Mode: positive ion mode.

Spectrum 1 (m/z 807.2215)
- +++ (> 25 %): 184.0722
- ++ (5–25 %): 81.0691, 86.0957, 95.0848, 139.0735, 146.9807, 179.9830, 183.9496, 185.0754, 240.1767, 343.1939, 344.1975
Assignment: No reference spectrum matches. Formula: undetermined. Small ions: 95.0848 C7H11+, 86.0957 C5H12N+, 81.0691 C6H9+. Eluted at 913 s.

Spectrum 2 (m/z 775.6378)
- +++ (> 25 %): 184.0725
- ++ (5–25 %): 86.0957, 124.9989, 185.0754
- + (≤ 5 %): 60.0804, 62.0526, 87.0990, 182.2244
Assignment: Likely the lipid PC O-36:1 (C44H88NO7P, [M+H]+). What was isolated is the M+1 isotope of that ion. Confidence 0.75. Eluted at 919 s.

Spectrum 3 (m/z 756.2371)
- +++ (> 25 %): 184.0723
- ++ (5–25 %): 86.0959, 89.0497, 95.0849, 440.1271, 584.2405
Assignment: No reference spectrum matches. Formula: undetermined. Small ions: 95.0849 C7H11+, 86.0959 C5H12N+. Eluted at 920 s.

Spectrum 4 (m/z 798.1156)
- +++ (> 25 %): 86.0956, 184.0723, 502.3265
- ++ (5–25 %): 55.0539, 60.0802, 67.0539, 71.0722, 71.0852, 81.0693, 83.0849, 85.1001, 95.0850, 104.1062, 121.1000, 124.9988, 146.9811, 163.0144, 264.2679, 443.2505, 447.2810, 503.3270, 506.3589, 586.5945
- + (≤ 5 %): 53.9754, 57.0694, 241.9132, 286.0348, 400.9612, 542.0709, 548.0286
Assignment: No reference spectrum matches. Formula: undetermined. Small ions: 121.1000 C9H13+, 104.1062 C5H14NO+, 95.0850 C7H11+, 86.0956 C5H12N+, 85.1001 C6H13+, 83.0849 C6H11+, 81.0693 C6H9+, 71.0852 C5H11+, 67.0539 C5H7+, 60.0802 C3H10N+, 55.0539 C4H7+. Eluted at 926 s.

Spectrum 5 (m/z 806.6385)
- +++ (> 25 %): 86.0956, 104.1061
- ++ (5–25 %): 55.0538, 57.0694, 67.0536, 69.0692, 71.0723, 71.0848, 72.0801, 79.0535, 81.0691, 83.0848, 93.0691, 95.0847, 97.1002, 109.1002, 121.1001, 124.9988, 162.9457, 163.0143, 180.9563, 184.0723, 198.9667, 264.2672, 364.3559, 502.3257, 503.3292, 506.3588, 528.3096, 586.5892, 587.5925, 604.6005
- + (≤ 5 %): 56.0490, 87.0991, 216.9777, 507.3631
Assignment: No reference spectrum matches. Formula: undetermined. Small ions: 121.1001 C9H13+, 109.1002 C8H13+, 104.1061 C5H14NO+, 97.1002 C7H13+, 95.0847 C7H11+, 93.0691 C7H9+, 86.0956 C5H12N+, 83.0848 C6H11+, 81.0691 C6H9+, 79.0535 C6H7+, 72.0801 C4H10N+, 71.0848 C5H11+, 69.0692 C5H9+, 67.0536 C5H7+, 57.0694 C4H9+, 55.0538 C4H7+. Eluted at 926 s.

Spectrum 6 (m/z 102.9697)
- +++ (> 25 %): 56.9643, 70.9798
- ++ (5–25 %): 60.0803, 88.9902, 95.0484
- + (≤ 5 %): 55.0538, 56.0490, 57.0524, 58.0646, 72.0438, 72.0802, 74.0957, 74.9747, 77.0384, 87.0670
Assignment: Probably not a sample metabolite as such: calcium adduct ion, CaCH3O3+. Confidence 0.91. Eluted at 930 s.

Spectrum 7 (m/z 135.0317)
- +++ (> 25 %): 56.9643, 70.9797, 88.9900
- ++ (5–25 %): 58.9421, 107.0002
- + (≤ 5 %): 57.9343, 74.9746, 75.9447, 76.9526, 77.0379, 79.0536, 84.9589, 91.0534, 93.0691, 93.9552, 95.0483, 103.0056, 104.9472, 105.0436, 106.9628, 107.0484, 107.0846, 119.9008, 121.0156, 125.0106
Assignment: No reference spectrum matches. Formula: undetermined. Mass differences fit C2H4 to 107.0002, C2H6O to 88.9900. Eluted at 931 s.

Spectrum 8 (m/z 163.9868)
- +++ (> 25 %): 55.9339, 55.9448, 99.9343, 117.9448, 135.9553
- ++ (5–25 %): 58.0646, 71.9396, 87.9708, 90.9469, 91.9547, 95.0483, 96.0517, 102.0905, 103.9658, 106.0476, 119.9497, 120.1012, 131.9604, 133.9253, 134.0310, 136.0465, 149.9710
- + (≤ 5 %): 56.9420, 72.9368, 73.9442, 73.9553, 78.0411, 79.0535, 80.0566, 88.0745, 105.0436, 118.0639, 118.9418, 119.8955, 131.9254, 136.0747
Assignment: Likely inorganic or metal-containing ion. Confidence 0.80. Eluted at 952 s.

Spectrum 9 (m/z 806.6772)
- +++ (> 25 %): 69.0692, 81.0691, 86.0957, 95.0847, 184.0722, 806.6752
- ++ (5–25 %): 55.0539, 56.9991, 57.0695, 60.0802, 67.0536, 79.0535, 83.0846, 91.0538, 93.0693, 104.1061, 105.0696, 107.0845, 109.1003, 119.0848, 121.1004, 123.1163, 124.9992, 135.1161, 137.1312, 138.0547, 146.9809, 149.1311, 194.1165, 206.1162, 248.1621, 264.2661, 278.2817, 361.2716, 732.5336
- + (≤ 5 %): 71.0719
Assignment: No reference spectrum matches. Formula: undetermined. Small ions: 149.1311 C11H17+, 137.1312 C10H17+, 135.1161 C10H15+, 123.1163 C9H15+, 121.1004 C9H13+, 119.0848 C9H11+, 109.1003 C8H13+, 107.0845 C8H11+, 105.0696 C8H9+, 104.1061 C5H14NO+, 95.0847 C7H11+, 93.0693 C7H9+, 91.0538 C7H7+, 86.0957 C5H12N+, 83.0846 C6H11+, 81.0691 C6H9+, 79.0535 C6H7+, 69.0692 C5H9+, 67.0536 C5H7+, 60.0802 C3H10N+, 57.0695 C4H9+, 55.0539 C4H7+. Eluted at 959 s.

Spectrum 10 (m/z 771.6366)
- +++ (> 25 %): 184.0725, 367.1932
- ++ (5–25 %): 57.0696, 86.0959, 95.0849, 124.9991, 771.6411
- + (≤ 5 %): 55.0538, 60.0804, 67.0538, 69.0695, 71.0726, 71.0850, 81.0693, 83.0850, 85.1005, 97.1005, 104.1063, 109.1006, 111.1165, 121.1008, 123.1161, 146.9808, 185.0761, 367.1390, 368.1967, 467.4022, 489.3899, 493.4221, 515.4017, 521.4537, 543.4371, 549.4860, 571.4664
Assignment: Likely the lipid SM 39:2;O2 (C44H87N2O6P, [M+H]+). A better scan would help confirm this. Confidence 0.82. Eluted at 961 s.
Annotated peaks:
  57.0696 C4H9+
  81.0693 C6H9+
  86.0959 C5H12N+
  95.0849 C7H11+
  124.9991 C2H6O4P+
  184.0725 C5H15NO4P+

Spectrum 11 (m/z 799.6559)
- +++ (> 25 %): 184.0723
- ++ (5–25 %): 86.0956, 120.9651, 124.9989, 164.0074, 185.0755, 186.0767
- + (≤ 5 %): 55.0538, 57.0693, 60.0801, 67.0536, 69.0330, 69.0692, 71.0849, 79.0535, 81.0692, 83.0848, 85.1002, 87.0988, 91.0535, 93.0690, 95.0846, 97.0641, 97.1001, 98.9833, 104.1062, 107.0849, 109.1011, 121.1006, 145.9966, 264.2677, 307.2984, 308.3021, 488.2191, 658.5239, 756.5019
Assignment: A weak lead: SM 41:3;O2, C46H89N2O6P, [M+H]+. What was isolated is the M+2 isotope of that ion. Confidence 0.58. Eluted at 962 s.

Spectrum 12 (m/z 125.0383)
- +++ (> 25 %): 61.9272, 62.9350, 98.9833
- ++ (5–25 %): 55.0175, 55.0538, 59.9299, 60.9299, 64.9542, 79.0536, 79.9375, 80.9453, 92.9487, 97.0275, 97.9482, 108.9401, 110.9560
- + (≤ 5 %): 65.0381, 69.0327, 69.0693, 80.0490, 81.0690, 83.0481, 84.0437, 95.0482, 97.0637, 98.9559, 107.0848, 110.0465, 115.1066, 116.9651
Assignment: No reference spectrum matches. Formula: undetermined. Eluted at 972 s.

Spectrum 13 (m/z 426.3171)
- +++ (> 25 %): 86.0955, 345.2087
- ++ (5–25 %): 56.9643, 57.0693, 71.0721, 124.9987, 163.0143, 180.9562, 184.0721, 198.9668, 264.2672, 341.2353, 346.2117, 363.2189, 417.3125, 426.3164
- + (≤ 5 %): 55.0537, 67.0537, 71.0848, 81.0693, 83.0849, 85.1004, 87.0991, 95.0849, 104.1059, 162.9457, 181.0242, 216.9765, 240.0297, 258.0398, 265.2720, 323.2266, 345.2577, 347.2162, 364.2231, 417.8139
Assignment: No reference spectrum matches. Formula: undetermined. Small ions: 86.0955 C5H12N+, 57.0693 C4H9+. Eluted at 979 s.

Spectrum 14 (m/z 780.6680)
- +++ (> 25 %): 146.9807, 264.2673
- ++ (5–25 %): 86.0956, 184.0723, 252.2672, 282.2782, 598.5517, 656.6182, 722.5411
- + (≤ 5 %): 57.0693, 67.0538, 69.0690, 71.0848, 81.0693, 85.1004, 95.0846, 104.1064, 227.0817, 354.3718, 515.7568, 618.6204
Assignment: Ion C47H90NO7+, likely [M+H-H2O]+ of C47H91NO8; structure open. Confidence 0.75. Eluted at 982 s.
Annotated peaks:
  86.0956 C5H12N+
  252.2672 C17H34N+
  264.2673 C18H34N+

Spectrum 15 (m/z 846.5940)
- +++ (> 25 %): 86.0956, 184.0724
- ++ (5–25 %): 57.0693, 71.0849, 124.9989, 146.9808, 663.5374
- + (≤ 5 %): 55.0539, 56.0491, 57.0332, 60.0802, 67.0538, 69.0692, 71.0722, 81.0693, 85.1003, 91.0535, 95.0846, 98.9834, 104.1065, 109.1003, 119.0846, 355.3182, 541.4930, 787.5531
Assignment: Ion C49H85NO8P+, likely [M+H]+ of C49H84NO8P; structure open. Confidence 0.79. Eluted at 990 s.
Annotated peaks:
  57.0693 C4H9+
  71.0849 C5H11+
  85.1003 C6H13+
  86.0956 C5H12N+
  124.9989 C2H6O4P+
  184.0724 C5H15NO4P+

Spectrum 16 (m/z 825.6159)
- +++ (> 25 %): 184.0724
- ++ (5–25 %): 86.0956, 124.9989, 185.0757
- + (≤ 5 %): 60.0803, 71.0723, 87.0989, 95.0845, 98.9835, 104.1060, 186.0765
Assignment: Ion formula probably C47H87NO8P+. Eluted at 995 s.

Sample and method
MS platform: Orbitrap Fusion Lumos
Study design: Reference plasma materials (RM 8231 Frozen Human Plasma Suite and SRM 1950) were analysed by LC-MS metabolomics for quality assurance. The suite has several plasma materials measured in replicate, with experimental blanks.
Method: C18 HSS T3, positive mode
Run type: blank
Dataset: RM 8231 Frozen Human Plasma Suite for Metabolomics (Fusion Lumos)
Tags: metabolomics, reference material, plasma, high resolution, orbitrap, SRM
